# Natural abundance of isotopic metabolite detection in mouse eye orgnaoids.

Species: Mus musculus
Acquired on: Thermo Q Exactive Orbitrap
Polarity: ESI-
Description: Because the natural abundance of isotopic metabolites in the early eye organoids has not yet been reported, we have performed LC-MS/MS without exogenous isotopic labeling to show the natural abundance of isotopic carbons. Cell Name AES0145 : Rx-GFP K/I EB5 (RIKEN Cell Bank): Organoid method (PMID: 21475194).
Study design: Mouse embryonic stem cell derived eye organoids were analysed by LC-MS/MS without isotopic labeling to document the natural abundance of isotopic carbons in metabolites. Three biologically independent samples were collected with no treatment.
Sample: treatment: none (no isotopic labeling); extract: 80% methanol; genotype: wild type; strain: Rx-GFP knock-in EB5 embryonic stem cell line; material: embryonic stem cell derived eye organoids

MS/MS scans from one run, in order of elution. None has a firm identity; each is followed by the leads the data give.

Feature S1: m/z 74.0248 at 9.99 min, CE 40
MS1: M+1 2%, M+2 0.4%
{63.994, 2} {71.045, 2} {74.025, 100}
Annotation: The ion is C2H4NO2-. Possibly formed in the source.

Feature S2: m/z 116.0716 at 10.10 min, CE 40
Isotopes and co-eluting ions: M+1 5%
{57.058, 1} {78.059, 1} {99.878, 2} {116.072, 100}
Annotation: The ion is C5H10NO2-.

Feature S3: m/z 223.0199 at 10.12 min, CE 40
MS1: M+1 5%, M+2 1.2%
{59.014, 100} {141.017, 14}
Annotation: Likely salt cluster ion: C6H9O6Na2-.

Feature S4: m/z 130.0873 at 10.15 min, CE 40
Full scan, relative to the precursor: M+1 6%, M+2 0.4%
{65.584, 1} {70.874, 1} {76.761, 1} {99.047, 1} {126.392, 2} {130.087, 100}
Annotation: The ion is C6H12NO2-. This scan alone may not settle the call.

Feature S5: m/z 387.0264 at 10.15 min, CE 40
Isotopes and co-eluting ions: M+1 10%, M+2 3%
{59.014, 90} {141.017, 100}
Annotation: Likely salt cluster ion: C10H15O10Na4-.

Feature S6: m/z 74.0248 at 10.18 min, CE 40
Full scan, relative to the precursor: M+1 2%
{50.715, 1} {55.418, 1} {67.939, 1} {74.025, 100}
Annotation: The ion is C2H4NO2-. Possibly formed in the source.

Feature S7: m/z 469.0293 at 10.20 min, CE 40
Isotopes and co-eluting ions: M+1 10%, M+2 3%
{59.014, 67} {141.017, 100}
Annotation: Likely salt cluster ion: C12H18O12Na5-.

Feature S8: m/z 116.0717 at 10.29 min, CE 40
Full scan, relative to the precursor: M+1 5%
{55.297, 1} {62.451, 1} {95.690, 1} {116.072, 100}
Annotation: The ion is C5H10NO2-. This scan alone may not settle the call.

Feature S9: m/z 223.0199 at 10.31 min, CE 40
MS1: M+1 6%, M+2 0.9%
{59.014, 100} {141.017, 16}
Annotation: Likely salt cluster ion: C6H9O6Na2-.

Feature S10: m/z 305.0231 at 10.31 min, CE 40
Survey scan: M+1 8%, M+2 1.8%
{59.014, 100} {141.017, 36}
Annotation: Likely salt cluster ion: C8H12O8Na3-.

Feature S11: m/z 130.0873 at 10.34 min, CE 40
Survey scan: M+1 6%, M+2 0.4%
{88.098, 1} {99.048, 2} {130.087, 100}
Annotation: The ion is C6H12NO2-. This scan alone may not settle the call.

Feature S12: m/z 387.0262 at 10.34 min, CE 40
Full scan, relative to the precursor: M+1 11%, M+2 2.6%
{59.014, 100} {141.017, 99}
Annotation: Likely salt cluster ion: C10H15O10Na4-.

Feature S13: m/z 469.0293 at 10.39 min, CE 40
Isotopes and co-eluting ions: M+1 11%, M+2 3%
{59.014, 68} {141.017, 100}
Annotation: Likely salt cluster ion: C12H18O12Na5-.

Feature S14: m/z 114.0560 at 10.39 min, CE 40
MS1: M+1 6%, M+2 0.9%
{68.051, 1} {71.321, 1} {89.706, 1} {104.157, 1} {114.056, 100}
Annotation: Best ion formula, uncertain: C5H8NO2-. This scan alone may not settle the call.

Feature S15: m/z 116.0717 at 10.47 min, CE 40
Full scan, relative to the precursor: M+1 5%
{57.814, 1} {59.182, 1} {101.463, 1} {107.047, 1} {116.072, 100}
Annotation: Best ion formula, uncertain: C5H10NO2-. This scan alone may not settle the call.
